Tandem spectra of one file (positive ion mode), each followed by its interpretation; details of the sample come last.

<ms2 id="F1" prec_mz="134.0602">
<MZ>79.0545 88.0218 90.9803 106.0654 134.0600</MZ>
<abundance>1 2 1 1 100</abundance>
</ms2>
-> Fragment formulas: 106.0654 C7H8N+, 79.0545 C6H7+. Ion C8H8NO+, likely [M+H]+ of C8H7NO; structure open. Collision energy 10.

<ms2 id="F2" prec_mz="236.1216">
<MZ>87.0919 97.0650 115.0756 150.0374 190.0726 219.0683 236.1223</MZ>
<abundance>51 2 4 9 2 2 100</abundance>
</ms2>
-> Ranked ion formulas (unconfirmed): C12H18N3S+ (50% of fragment height). If right, neutral C12H17N3S, [M+H]+. If C12H18N3S+: main product ions: 150.0374 C8H8NS+, 87.0919 C4H11N2+. Collision energy 20.

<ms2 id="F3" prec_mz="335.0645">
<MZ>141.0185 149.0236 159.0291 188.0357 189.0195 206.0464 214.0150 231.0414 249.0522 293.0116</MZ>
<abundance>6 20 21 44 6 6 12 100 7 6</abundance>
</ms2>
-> Small ions: 159.0291 C6H7O5+, 141.0185 C6H5O4+. Collision energy 20.

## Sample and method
Source given for the study: Homo sapiens
Title: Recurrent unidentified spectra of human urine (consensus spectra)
